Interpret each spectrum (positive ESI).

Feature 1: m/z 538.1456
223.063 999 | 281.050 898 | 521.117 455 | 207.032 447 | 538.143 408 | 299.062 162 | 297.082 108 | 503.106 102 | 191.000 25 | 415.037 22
Precursor loses NH3 to 521.117, H2O + NH3 to 503.106. tR 261 s.

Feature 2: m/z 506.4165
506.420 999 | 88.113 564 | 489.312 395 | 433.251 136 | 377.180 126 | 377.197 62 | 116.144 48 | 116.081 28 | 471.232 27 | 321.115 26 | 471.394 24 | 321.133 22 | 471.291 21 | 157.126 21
By mass alone: 116.144 C7H18N+, 88.113 C5H14N+. tR 266 s.

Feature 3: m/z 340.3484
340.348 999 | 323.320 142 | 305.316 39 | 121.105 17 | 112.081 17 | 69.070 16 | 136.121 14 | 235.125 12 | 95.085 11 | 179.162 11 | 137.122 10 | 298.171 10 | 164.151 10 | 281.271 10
Precursor loses NH3 to 323.320. Probably FA 22:1 amide, C22H43NO, as [M+H]+. What was isolated is the M+2 isotope of that ion. Estimated probability 0.87. tR 272 s.

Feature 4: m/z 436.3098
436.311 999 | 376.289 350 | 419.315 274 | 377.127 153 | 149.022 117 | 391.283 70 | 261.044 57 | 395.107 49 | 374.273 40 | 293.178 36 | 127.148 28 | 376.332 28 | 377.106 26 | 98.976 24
Precursor loses C2H4O2 to 376.289. By mass alone: 127.148 C9H19+. tR 273 s.

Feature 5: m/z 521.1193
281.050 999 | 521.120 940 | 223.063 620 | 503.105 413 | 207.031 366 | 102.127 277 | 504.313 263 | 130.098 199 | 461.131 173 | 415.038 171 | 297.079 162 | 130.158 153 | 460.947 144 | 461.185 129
Precursor loses H2O to 503.105. By mass alone: 130.158 C8H20N+, 102.127 C6H16N+. tR 280 s.

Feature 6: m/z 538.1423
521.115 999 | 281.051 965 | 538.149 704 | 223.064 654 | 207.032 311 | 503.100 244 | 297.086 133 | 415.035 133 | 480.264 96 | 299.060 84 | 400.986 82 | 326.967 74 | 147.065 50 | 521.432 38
Reads as siloxane background ion. Estimated probability 0.95. tR 282 s.

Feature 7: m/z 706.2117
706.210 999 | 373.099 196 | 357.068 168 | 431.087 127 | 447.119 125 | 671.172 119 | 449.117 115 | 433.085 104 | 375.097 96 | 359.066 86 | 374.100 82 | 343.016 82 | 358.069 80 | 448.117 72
Precursor loses H2O + NH3 to 671.172. tR 286 s.

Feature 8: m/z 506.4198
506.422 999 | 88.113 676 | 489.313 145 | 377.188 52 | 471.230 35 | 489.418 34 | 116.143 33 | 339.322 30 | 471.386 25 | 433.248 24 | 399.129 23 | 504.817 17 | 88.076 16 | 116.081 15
By mass alone: 88.113 C5H14N+. Ranked ion formulas (unconfirmed): C31H56NO4+ 0.33. tR 292 s.

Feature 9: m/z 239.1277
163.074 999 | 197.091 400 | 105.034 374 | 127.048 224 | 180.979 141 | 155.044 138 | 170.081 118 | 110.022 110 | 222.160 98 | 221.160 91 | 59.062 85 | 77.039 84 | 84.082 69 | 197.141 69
Ion C13H19O4+, likely [M+H]+ of C13H18O4; structure open. Estimated probability 0.80. tR 295 s.
Candidates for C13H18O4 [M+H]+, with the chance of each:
1-(2-hydroxypropoxy)propan-2-yl benzoate, CC(O)COCC(C)OC(=O)c1ccccc1, p=0.10
1-(1-hydroxypropan-2-yloxy)propan-2-yl benzoate, CC(CO)OCC(C)OC(=O)c1ccccc1, p=0.07
not listed, p=0.83

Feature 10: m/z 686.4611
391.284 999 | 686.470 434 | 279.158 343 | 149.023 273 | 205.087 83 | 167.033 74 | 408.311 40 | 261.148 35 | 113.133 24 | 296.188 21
Ranked ion formulas (unconfirmed): C40H64NO8+ 0.25. tR 296 s.

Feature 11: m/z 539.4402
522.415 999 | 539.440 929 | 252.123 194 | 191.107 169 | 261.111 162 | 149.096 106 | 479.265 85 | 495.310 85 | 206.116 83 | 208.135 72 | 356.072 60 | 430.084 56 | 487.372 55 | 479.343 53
Precursor loses NH3 to 522.415. Best ion formula, uncertain: C31H59N2O5+. Estimated probability 0.56. tR 302 s.

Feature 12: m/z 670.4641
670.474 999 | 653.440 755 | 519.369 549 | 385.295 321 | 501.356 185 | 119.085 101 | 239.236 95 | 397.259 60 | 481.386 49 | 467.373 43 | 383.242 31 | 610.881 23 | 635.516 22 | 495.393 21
Precursor loses NH3 to 653.440. Main product ions: 653.440 C40H61O7+, 519.369 C31H51O6+, 501.356 C31H49O5+, 385.295 C22H41O5+, 239.236 C16H31O+, 119.085 C9H11+. Best ion formula, uncertain: C40H64NO7+. Estimated probability 0.62. tR 308 s.

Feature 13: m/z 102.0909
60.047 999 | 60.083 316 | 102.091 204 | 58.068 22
Best ion formula, uncertain: C5H12NO+. tR 310 s.

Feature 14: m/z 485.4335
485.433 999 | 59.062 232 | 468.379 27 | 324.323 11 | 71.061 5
Best ion formula, uncertain: C28H57N2O4+. This ion alone may not settle the call. tR 335 s.

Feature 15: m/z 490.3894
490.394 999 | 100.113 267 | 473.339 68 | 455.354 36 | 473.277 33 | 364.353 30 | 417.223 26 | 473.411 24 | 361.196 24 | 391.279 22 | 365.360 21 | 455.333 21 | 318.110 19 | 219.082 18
Precursor loses H2O + NH3 to 455.354. Assigned ions: 455.354 C30H47O3+, 100.113 C6H14N+. Best ion formula, uncertain: C30H52NO4+. Estimated probability 0.66. tR 339 s.

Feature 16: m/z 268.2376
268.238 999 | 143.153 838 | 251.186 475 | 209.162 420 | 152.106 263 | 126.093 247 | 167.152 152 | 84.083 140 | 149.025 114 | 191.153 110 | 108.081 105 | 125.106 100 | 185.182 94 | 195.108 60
By mass alone: 143.153 C8H19N2+, 126.093 C7H12NO+, 108.081 C7H10N+. tR 342 s.

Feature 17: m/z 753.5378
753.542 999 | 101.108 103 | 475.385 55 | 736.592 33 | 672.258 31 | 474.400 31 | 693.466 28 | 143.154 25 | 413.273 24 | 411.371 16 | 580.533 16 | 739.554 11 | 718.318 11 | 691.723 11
By mass alone: 143.154 C8H19N2+, 101.108 C5H13N2+. tR 345 s.

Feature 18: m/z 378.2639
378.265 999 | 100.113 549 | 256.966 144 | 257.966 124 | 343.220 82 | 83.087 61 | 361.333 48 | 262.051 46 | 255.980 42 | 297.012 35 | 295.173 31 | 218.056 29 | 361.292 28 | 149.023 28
Ion C22H36NO4+, likely [M+H]+ of C22H35NO4; structure open. Class: Benzene and substituted derivatives. Estimated probability 0.80. tR 353 s.
Candidates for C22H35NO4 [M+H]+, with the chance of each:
CCCCCCCCOC(=O)c1ccccc1C(=O)OCCN(CC)CC, p=0.16
not listed, p=0.84

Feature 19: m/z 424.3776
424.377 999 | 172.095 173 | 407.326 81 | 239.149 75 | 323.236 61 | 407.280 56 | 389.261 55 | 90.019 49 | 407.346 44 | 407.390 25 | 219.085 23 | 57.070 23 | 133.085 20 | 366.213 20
By mass alone: 57.070 C4H9+. tR 354 s.

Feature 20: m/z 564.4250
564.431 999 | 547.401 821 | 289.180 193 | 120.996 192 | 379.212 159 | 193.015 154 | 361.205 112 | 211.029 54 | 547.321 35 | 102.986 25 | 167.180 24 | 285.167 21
Precursor loses NH3 to 547.401. Main product ions: 547.401 C30H59O6S+, 379.212 C18H35O6S+, 120.996 C3H5O3S+. Tentatively Propanoic acid, 3,3'-sulfonylbis-, didodecyl ester, CCCCCCCCCCCCOC(=O)CCS(=O)(=O)CCC(=O)OCCCCCCCCCCCC or a related isomer (C30H58O6S, [M+NH4]+). Estimated probability 0.61. tR 355 s.
Candidates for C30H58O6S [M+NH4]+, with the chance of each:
Propanoic acid, 3,3'-sulfonylbis-, didodecyl ester, CCCCCCCCCCCCOC(=O)CCS(=O)(=O)CCC(=O)OCCCCCCCCCCCC, p=0.61
not listed, p=0.39

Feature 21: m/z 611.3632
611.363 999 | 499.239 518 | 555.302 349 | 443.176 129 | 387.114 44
Precursor loses C4H8 to 555.302. Main product ions: 555.302 C36H44O3P+, 499.239 C32H36O3P+, 443.176 C28H28O3P+, 387.114 C24H20O3P+. Best ion formula, uncertain: C40H52O3P+. Estimated probability 0.66. tR 360 s.
Candidates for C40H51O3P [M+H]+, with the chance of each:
CC(C)(C)c1ccc(OP(Oc2ccc(-c3ccccc3)cc2)Oc2ccc(C(C)(C)C)cc2C(C)(C)C)c(C(C)(C)C)c1 (in silico), p=0.10
not listed, p=0.90

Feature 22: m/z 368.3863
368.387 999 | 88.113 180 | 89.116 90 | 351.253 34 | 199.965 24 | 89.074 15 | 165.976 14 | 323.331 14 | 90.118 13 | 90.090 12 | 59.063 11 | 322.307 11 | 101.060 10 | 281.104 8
By mass alone: 90.090 C4H12NO+, 88.113 C5H14N+. tR 366 s.

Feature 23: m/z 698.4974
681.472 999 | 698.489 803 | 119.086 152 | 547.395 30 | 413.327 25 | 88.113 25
Precursor loses NH3 to 681.472. Ranked ion formulas (unconfirmed): C42H68NO7+ 0.53; C46H68NO2S+ 0.09. Under C42H68NO7+: peaks explained: 681.472 C42H65O7+, 119.086 C9H11+. tR 369 s.

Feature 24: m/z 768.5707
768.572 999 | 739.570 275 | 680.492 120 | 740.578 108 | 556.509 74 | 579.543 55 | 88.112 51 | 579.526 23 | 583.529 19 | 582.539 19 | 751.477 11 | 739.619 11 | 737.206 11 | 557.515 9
Precursor loses CO to 740.578. By mass alone: 88.112 C5H14N+. tR 369 s.

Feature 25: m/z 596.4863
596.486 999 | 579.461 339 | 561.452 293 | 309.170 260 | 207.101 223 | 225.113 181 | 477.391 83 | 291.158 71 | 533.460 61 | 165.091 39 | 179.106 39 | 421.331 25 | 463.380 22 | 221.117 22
Precursor loses NH3 to 579.461, H2O + NH3 to 561.452. Fragments: 579.461 C35H63O6+, 561.452 C35H61O5+, 309.170 C17H25O5+, 207.101 C12H15O3+. Best ion formula, uncertain: C35H66NO6+. Estimated probability 0.66. tR 384 s.

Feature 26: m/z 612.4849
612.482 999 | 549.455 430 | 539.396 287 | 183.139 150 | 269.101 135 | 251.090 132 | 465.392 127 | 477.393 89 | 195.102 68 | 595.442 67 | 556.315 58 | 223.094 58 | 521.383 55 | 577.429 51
Ranked ion formulas (unconfirmed): C35H66NO7+ 0.33. tR 387 s.

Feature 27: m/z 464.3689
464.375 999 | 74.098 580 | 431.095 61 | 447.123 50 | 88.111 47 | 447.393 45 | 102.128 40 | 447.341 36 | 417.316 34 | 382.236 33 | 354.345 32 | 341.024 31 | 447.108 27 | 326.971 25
By mass alone: 102.128 C6H16N+, 88.111 C5H14N+, 74.098 C4H12N+. Ranked ion formulas (unconfirmed): C27H50N3OS+ 0.10. tR 390 s.

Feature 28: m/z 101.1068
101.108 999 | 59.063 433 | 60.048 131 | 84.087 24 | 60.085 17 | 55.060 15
Ion C5H13N2+, likely [M+H]+ of C5H12N2; structure open. tR 409 s.

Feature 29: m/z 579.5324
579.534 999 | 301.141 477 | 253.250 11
Ranked ion formulas (unconfirmed): C37H71O4+ 0.54. tR 410 s.

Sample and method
Method: QTOF positive mode
Material: lipid standards
Run type: standard
Project: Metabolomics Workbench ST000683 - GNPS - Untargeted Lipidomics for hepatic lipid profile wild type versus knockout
